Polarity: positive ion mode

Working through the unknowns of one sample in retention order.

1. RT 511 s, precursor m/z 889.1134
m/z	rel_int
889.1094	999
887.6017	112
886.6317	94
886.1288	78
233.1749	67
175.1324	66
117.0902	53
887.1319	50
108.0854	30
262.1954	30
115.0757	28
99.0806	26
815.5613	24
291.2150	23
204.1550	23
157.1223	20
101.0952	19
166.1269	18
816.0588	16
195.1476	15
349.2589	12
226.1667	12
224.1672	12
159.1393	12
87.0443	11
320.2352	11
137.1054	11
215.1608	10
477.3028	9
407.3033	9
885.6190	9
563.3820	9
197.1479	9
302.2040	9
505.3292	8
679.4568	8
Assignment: Low-mass fragments fit 157.1223 C9H17O2+, 117.0902 C6H13O2+, 99.0806 C6H11O+. Formula: undetermined. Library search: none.

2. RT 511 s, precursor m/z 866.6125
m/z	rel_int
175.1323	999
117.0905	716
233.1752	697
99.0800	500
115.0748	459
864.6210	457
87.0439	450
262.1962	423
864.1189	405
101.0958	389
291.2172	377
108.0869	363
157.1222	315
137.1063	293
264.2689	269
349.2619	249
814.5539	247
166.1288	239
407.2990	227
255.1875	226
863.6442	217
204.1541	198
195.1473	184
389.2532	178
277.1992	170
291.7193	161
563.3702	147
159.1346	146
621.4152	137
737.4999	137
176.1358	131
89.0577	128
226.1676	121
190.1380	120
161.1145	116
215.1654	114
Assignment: Low-mass fragments fit 117.0905 C6H13O2+, 115.0748 C6H11O2+, 99.0800 C6H11O+. Formula: undetermined. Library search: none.

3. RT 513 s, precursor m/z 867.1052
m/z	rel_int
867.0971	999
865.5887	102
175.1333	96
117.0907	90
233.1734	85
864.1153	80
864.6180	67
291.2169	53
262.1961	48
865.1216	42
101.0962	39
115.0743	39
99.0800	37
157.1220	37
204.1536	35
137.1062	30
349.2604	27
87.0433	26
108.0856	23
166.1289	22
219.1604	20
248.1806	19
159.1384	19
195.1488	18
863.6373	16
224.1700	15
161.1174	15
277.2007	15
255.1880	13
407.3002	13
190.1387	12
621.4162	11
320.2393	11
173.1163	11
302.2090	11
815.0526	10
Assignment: Low-mass fragments fit 117.0907 C6H13O2+, 101.0962 C6H13O+, 99.0800 C6H11O+. Formula: undetermined. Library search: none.

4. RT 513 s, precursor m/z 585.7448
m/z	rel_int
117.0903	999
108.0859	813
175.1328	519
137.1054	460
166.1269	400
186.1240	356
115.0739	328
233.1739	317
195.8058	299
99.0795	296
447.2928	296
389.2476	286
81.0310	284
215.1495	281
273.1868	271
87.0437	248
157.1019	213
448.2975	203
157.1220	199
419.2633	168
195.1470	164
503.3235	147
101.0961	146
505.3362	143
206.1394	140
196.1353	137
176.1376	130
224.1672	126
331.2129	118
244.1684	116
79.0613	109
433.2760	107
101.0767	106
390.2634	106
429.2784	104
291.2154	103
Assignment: Low-mass fragments fit 157.1220 C9H17O2+, 117.0903 C6H13O2+, 87.0437 C4H7O2+. Formula: undetermined. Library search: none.

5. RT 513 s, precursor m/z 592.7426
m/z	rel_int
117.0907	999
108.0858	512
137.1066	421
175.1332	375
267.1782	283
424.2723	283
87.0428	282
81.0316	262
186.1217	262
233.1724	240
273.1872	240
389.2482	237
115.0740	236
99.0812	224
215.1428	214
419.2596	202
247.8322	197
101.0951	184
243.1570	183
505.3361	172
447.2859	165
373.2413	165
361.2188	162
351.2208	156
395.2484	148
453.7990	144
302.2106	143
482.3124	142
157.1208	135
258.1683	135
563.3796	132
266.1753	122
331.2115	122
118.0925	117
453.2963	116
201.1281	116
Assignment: Low-mass fragments fit 137.1066 C8H13N2+, 117.0907 C6H13O2+. Formula: undetermined. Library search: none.

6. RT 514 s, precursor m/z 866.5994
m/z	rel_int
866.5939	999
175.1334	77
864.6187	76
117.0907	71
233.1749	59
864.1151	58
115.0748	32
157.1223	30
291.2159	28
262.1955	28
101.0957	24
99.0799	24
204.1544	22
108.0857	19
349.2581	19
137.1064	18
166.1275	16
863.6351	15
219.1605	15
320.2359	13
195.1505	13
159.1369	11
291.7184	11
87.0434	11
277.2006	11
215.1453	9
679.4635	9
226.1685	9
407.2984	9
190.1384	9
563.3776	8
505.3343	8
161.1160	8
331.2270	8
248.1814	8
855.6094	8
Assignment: Low-mass fragments fit 157.1223 C9H17O2+, 117.0907 C6H13O2+, 115.0748 C6H11O2+. Formula: undetermined. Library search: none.

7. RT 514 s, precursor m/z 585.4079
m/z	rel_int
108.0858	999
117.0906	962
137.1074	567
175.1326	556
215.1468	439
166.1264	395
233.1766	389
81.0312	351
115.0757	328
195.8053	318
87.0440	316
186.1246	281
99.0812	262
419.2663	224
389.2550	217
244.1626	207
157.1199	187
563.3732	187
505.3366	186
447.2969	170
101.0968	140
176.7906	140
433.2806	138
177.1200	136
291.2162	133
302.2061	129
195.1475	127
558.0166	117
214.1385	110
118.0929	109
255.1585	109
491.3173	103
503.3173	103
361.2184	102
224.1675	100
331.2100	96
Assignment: Low-mass fragments fit 137.1074 C8H13N2+, 117.0906 C6H13O2+, 87.0440 C4H7O2+. Formula: undetermined. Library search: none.

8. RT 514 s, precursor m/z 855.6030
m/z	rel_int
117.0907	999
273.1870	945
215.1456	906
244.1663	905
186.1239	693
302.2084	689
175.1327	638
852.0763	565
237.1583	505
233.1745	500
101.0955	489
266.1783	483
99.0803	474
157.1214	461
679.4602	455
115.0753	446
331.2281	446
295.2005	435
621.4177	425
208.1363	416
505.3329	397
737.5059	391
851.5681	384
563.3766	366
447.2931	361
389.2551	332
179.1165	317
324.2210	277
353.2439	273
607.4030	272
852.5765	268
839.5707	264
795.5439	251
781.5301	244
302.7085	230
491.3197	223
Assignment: Low-mass fragments fit 117.0907 C6H13O2+, 101.0955 C6H13O+, 99.0803 C6H11O+. Formula: undetermined. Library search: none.

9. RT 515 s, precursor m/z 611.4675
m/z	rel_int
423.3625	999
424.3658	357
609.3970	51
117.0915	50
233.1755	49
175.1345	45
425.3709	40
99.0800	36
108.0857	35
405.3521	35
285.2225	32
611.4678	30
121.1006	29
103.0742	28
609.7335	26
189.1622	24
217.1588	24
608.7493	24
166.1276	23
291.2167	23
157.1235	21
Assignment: Best ion formula, uncertain: C39H63O5+. This scan alone may not settle the call.

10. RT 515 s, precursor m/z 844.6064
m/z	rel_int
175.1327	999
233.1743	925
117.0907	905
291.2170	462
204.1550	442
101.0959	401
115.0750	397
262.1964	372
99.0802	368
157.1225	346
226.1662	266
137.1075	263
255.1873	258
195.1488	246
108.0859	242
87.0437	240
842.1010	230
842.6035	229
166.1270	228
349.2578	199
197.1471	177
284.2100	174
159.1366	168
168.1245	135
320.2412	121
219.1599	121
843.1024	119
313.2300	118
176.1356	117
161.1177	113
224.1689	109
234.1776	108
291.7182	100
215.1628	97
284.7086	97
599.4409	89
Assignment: Low-mass fragments fit 117.0907 C6H13O2+, 115.0750 C6H11O2+, 101.0959 C6H13O+. Formula: undetermined. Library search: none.

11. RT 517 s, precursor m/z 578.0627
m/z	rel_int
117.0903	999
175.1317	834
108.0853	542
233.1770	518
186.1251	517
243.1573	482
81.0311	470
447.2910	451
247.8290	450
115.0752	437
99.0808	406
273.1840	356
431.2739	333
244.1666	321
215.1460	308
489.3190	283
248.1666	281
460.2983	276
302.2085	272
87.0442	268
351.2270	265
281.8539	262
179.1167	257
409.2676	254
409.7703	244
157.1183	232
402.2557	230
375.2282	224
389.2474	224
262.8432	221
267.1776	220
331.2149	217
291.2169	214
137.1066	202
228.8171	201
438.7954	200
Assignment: Low-mass fragments fit 117.0903 C6H13O2+, 115.0752 C6H11O2+, 87.0442 C4H7O2+. Formula: undetermined. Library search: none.

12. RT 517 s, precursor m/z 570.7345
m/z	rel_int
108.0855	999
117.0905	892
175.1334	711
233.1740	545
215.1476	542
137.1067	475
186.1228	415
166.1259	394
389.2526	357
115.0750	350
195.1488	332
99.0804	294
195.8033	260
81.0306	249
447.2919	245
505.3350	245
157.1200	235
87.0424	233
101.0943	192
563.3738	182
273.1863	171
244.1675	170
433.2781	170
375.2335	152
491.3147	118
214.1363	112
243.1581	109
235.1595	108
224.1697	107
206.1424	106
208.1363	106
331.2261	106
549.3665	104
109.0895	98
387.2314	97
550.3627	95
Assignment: Low-mass fragments fit 137.1067 C8H13N2+, 117.0905 C6H13O2+, 115.0750 C6H11O2+. Formula: undetermined. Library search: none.

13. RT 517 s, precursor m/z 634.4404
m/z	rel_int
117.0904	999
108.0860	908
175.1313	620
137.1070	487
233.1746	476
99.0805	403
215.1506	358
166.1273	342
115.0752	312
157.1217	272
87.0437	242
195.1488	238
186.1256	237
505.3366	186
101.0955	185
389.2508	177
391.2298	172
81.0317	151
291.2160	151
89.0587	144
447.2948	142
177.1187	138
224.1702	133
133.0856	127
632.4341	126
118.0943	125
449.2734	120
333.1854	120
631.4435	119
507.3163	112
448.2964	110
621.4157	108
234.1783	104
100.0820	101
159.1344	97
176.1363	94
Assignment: Low-mass fragments fit 137.1070 C8H13N2+, 117.0904 C6H13O2+, 99.0805 C6H11O+. Formula: undetermined. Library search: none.

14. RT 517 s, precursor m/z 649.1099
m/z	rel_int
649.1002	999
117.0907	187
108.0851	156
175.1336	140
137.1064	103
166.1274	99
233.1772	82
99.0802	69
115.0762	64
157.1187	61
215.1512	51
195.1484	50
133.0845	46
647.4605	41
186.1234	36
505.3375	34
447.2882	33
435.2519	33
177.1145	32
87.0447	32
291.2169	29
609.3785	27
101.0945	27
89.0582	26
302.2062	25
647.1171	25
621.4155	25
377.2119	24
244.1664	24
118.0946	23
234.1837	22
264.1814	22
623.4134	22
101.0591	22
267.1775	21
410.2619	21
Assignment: Low-mass fragments fit 117.0907 C6H13O2+, 101.0591 C5H9O2+, 99.0802 C6H11O+. Formula: undetermined. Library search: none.

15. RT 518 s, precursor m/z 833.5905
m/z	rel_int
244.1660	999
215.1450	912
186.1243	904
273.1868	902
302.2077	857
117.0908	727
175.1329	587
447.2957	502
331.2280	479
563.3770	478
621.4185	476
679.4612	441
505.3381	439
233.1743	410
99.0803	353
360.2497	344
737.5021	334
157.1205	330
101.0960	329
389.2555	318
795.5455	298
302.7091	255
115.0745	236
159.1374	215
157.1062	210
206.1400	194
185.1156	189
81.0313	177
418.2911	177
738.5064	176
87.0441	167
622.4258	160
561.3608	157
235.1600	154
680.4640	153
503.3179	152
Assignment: Low-mass fragments fit 117.0908 C6H13O2+, 101.0960 C6H13O+, 99.0803 C6H11O+. Formula: undetermined. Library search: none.

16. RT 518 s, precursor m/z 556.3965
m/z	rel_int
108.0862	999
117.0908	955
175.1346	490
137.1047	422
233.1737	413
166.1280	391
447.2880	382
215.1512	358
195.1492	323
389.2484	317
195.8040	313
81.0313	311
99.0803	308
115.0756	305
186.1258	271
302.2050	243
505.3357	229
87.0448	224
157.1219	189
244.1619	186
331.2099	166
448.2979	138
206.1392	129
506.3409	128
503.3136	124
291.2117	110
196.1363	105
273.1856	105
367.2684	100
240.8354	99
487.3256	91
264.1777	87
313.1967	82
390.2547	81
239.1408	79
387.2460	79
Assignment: Low-mass fragments fit 117.0908 C6H13O2+, 115.0756 C6H11O2+, 99.0803 C6H11O+. Formula: undetermined. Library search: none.
